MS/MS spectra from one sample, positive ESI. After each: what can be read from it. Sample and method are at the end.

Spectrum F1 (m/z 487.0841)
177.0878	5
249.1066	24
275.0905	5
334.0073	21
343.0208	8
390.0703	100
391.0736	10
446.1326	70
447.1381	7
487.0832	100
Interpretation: Ion formula probably C20H16F5N4O3S+. RT = 267 s.
Peaks: 487.0832 precursor; 343.0208 C16H8F5OS+; 275.0905 C11H11F4N4+; 249.1066 C18H14F+; 177.0878 C9H12F3+

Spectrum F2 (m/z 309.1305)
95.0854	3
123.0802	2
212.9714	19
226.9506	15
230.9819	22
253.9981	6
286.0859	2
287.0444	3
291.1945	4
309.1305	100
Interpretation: Ion formula probably C14H22NaO6+. A better scan would help confirm this. RT = 269 s

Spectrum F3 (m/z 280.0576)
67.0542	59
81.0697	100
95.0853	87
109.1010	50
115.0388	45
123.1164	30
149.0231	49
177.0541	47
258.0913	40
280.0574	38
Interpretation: Ion formula C14H11NNaO4+; adduct and structure open. Another ion of the same compound would help confirm this. RT = 258 s

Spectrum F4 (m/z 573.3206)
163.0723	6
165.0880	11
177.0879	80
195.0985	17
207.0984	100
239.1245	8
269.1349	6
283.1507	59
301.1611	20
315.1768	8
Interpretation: Ion formula probably C36H45O6+. Another ion of the same compound would help confirm this. Some main peaks are unassigned, so the spectrum may be mixed. RT = 251 s

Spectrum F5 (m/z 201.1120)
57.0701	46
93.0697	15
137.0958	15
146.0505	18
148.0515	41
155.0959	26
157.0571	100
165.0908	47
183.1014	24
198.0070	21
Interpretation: Likely formula C10H16O4 ([M+H]+, ion C10H17O4+). RT = 255 s

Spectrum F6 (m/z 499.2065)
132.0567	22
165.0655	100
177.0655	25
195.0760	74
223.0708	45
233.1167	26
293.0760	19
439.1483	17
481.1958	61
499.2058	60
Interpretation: Likely formula C26H30N2O8 ([M+H]+, ion C26H31N2O8+). RT = 267 s.
Peaks: 499.2058 precursor; 481.1958 C26H29N2O7+ (H2O lost); 439.1483 C23H23N2O7+ (C3H8O lost); 293.0760 C13H13N2O6+; 233.1167 C14H17O3+; 223.0708 C10H11N2O4+; 195.0760 C9H11N2O3+; 177.0655 C9H9N2O2+; 165.0655 C8H9N2O2+; 132.0567 C9H8O+•

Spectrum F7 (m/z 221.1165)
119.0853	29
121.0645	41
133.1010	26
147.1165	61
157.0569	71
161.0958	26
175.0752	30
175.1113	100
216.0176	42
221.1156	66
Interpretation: Likely formula C13H16O3 ([M+H]+, ion C13H17O3+). RT = 257 s.
Peaks: 221.1156 precursor; 175.1113 C12H15O+ (CH2O2 lost); 175.0752 C11H11O2+ (C2H6O lost); 161.0958 C11H13O+ (C2H4O2 lost); 147.1165 C11H15+ (C2H2O3 lost); 133.1010 C10H13+ (C3H4O3 lost); 121.0645 C8H9O+; 119.0853 C9H11+

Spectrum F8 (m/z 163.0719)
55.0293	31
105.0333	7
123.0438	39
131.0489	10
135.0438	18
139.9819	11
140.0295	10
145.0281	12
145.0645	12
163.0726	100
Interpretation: Fragments with one fitting formula: 55.0293 C2H3N2+. RT = 263 s

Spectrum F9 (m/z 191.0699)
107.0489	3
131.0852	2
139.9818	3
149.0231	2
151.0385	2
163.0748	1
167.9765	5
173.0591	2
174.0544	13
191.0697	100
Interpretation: Ion formula C11H11O3+; adduct and structure open. A better scan would help confirm this. RT = 267 s

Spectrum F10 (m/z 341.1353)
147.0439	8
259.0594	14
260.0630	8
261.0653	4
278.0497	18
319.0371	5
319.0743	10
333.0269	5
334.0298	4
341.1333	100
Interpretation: No confident match or formula. RT = 270 s

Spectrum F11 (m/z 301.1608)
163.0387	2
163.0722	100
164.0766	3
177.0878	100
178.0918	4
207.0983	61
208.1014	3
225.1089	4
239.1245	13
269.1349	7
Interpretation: Likely formula C11H20N6O4 ([M+H]+, ion C11H21N6O4+). RT = 262 s.
Peaks: 269.1349 C10H17N6O3+ (CH4O lost); 239.1245 C9H15N6O2+ (C2H6O2 lost); 225.1089 C8H13N6O2+ (C3H8O2 lost); 207.0983 C8H11N6O+ (C3H10O3 lost); 163.0722 C6H7N6+
Candidates, with the chance of each: COCNc1nc(N(CO)COC)nc(N(CO)COC)n1 as [M+H-H2O]+ 0.18; COCNc1nc(NC(C)=O)nc(N(COC)COC)n1 as [M+H]+ 0.07; COCN(CO)c1nc(NCO)nc(N(COC)COC)n1 as [M+H-H2O]+ 0.06; COCNc1nc(N(C)COC)nc(N(C=O)COC)n1 as [M+H]+ 0.04; not listed 0.65

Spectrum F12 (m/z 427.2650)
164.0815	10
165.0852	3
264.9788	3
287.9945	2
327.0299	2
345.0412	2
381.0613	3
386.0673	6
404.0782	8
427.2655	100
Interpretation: No confident match or formula. RT = 266 s

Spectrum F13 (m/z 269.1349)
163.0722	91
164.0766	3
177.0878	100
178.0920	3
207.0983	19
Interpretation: Unassigned. RT = 261 s

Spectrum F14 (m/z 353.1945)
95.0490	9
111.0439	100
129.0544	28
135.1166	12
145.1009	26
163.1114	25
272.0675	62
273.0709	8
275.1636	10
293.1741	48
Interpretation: Ion formula probably C19H29O6+. A better scan would help confirm this. RT = 253 s.
Peaks: 293.1741 C17H25O4+ (C2H4O2 lost); 275.1636 C17H23O3+ (C2H6O3 lost); 163.1114 C11H15O+; 145.1009 C11H13+; 135.1166 C10H15+; 129.0544 C6H9O3+; 111.0439 C6H7O2+; 95.0490 C6H7O+

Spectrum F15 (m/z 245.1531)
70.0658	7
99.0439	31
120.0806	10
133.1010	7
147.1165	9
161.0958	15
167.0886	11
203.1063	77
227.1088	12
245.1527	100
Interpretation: Candidate ion formulas, none certain: C16H21O2+, score 0.81. Assuming C16H21O2+: fragment formulas: 203.1063 C13H15O2+, 161.0958 C11H13O+, 147.1165 C11H15+, 133.1010 C10H13+, 99.0439 C5H7O2+. Mass differences fit C3H6 to 203.1063. RT = 254 s

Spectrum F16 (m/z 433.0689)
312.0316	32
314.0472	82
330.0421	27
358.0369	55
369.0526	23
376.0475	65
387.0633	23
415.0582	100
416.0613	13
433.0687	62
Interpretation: Likely iron adduct ion: FeC18H21N2O7+. RT = 268 s

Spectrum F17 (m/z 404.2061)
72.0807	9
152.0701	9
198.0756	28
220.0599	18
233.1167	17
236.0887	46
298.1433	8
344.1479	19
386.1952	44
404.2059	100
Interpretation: Likely formula C22H29NO6 ([M+H]+, ion C22H30NO6+). RT = 264 s.
Peaks: 404.2059 precursor; 386.1952 C22H28NO5+ (H2O lost); 344.1479 C19H22NO5+ (C3H8O lost); 298.1433 C18H20NO3+; 233.1167 C14H17O3+; 220.0599 C11H10NO4+; 198.0756 C9H12NO4+; 152.0701 C8H10NO2+; 72.0807 C4H10N+

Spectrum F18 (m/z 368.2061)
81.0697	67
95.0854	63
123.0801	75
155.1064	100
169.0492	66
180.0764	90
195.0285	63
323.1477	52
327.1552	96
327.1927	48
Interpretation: Likely formula C19H26O6 ([M+NH4]+, ion C19H30NO6+). A better scan would help confirm this. RT = 250 s.
Peaks: 323.1477 C17H23O6+ (C2H7N lost); 195.0285 C9H7O5+; 169.0492 C8H9O4+; 155.1064 C9H15O2+; 123.0801 C8H11O+; 95.0854 C7H11+; 81.0697 C6H9+

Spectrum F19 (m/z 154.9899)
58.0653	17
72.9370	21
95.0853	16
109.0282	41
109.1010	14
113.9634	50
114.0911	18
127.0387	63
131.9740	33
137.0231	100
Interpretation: Likely iron adduct ion: FeC4H7N2O+. RT = 256 s

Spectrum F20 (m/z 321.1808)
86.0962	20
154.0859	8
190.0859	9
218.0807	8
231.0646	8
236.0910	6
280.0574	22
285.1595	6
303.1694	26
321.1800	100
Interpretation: Reads as metal adduct ion. RT = 257 s

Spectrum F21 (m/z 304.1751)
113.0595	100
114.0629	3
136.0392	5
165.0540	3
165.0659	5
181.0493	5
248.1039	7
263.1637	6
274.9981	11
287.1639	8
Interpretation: Ion formula probably C14H26NO6+. A better scan would help confirm this. RT = 253 s.
Peaks: 136.0392 C7H6NO2+; 113.0595 C6H9O2+

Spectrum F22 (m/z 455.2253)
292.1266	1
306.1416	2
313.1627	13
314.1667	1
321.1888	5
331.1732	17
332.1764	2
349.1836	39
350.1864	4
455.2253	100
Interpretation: [M+Na]+ of C22H32N4O5; a weak lead is CC(C)CC1NC(=O)C(C)N(C)C(=O)CNC(=O)C(C(O)c2ccccc2)N(C)C1=O or something close to it. RT = 249 s.
Peaks: 455.2253 precursor; 349.1836 C15H26N4NaO4+; 331.1732 C15H24N4NaO3+; 321.1888 C14H26N4NaO3+; 313.1627 C15H22N4NaO2+; 306.1416 C13H21N3NaO4+
Candidates for C22H32N4O5 [M+Na]+, with the chance of each: CC(C)CC1NC(=O)C(C)N(C)C(=O)CNC(=O)C(C(O)c2ccccc2)N(C)C1=O 0.52; not listed 0.48

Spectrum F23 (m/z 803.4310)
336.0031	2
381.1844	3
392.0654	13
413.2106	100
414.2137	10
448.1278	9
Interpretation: Likely Hexa(methoxymethyl)melamine, COCN(COC)c1nc(N(COC)COC)nc(N(COC)COC)n1 (C15H30N6O6, [2M+Na]+). Class: Organonitrogen compounds. Another ion of the same compound would help confirm this. RT = 263 s

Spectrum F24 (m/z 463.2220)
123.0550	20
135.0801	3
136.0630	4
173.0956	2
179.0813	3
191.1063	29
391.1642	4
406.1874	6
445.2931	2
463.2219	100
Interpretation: Likely formula C27H31N2O5 ([M]+, ion C27H31N2O5+). Class: Benzene and substituted derivatives. RT = 263 s.
Peaks: 463.2219 precursor; 406.1874 C24H26N2O4+•; 391.1642 C23H23N2O4+ (C4H8O lost); 191.1063 C12H15O2+; 179.0813 C9H11N2O2+; 173.0956 C12H13O+; 136.0630 C7H8N2O+•; 135.0801 C9H11O+; 123.0550 C6H7N2O+
Candidates for C27H31N2O5 [M]+, with the chance of each: CC(C)(c1ccc(OCC(O)C[n+]2cccc(C(N)=O)c2)cc1)c1ccc(OCC2CO2)cc1 (in silico) 0.13; not listed 0.87

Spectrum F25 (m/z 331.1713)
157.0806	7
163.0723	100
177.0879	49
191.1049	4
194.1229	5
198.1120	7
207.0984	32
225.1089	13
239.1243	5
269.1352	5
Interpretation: Ion formula probably C12H23N6O5+. RT = 262 s.
Peaks: 269.1352 C10H17N6O3+ (C2H6O2 lost); 239.1243 C9H15N6O2+ (C3H8O3 lost); 225.1089 C8H13N6O2+; 177.0879 C7H9N6+; 163.0723 C6H7N6+
Candidates, with the chance of each: COCN(COC)c1nc(NC=O)nc(N(COC)COC)n1 as [M+H]+ 0.08; COCN(CO)c1nc(N(CO)COC)nc(N(CO)COC)n1 as [M+H-H2O]+ 0.06; COCN(CO)c1nc(N(CO)CO)nc(N(COC)COC)n1 as [M+H-H2O]+ 0.03; not listed 0.83

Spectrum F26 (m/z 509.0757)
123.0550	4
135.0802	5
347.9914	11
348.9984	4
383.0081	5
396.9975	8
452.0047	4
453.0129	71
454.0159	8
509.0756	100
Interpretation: Mass differences fit C4H8 to 453.0129. Fragments with one fitting formula: 135.0802 C9H11O+, 123.0550 C6H7N2O+. RT = 270 s

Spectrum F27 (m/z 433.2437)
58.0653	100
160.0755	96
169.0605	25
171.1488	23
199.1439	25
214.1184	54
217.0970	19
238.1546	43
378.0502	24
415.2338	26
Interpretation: [M+H]+ of C22H32N4O5; a weak lead is CC(C)CC1NC(=O)C(C)N(C)C(=O)CNC(=O)C(C(O)c2ccccc2)N(C)C1=O or something close to it. RT = 250 s.
Peaks: 415.2338 C22H31N4O4+ (H2O lost); 238.1546 C12H20N3O2+; 217.0970 C12H13N2O2+; 214.1184 C9H16N3O3+; 199.1439 C10H19N2O2+; 171.1488 C9H19N2O+; 169.0605 C7H9N2O3+; 160.0755 C10H10NO+; 58.0653 C3H8N+
Candidates for C22H32N4O5 [M+H]+, with the chance of each: CC(C)CC1NC(=O)C(C)N(C)C(=O)CNC(=O)C(C(O)c2ccccc2)N(C)C1=O 0.65; not listed 0.35

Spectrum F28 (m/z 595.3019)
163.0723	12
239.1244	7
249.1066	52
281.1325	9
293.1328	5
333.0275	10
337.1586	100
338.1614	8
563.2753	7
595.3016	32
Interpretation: Ion formula probably C36H44NaO6+. Another ion of the same compound would help confirm this. RT = 268 s.
Peaks: 595.3016 precursor; 563.2753 C35H40NaO5+ (CH4O lost); 337.1586 C25H21O+; 293.1328 C23H17+; 281.1325 C22H17+; 239.1244 C11H20NaO4+; 163.0723 C8H12NaO2+

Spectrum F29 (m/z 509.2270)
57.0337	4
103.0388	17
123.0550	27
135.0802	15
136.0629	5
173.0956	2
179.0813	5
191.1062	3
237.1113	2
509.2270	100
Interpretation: Ion formula probably C28H33N2O7+. RT = 253 s.
Peaks: 509.2270 precursor; 237.1113 C13H17O4+; 191.1062 C12H15O2+; 179.0813 C9H11N2O2+; 173.0956 C12H13O+; 136.0629 C7H8N2O+•; 135.0802 C9H11O+; 123.0550 C6H7N2O+; 103.0388 C4H7O3+; 57.0337 C3H5O+
Candidates for C28H33N2O7 [M]+, with the chance of each: CC(C)(c1ccc(OCC(O)COC=O)cc1)c1ccc(OCC(O)C[n+]2cccc(C(N)=O)c2)cc1 (in silico) 0.18; not listed 0.82

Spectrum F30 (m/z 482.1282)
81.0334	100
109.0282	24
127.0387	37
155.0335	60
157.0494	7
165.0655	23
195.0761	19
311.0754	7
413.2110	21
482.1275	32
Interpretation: Ion formula probably C21H24NO12+. RT = 266 s.
Peaks: 482.1275 precursor; 311.0754 C14H15O8+; 157.0494 C7H9O4+; 155.0335 C7H7O4+; 127.0387 C6H7O3+; 109.0282 C6H5O2+; 81.0334 C5H5O+
Candidates for C21H20O12 [M+NH4]+, with the chance of each: O=C(OC1CC(O)(C(=O)O)CC(OC(=O)c2ccc(O)c(O)c2)C1O)c1ccc(O)c(O)c1 0.09; O=C(OC1CC(O)(C(=O)O)CC(O)C1OC(=O)c1ccc(O)c(O)c1)c1ccc(O)c(O)c1 0.06; not listed 0.85

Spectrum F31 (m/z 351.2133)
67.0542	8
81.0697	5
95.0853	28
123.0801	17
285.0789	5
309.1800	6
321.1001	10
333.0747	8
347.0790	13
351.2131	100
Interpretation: Likely formula C18H32O5 ([M+Na]+, ion C18H32NaO5+). A better scan would help confirm this. RT = 264 s.
Peaks: 351.2131 precursor; 123.0801 C8H11O+; 95.0853 C7H11+; 81.0697 C6H9+; 67.0542 C5H7+

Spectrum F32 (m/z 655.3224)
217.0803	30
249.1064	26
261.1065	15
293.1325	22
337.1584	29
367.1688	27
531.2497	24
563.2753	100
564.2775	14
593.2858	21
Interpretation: No confident match or formula. RT = 268 s

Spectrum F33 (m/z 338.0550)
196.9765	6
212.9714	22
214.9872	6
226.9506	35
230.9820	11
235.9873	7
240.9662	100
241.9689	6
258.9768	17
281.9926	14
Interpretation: Reads as inorganic or metal-containing ion. RT = 268 s

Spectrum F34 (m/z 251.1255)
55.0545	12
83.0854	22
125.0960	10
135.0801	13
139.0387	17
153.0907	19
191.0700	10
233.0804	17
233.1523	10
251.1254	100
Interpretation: Ion formula probably C12H20NaO4+. Another ion of the same compound would help confirm this. RT = 256 s.
Peaks: 251.1254 precursor; 153.0907 C9H13O2+ (C3H7NaO2 lost); 139.0387 C7H7O3+; 135.0801 C9H11O+; 125.0960 C8H13O+; 83.0854 C6H11+; 55.0545 C4H7+

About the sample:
MS platform: Q Exactive
Method: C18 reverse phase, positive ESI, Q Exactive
Run type: blank
Title: Chemical and Genetic Fungal Diversity
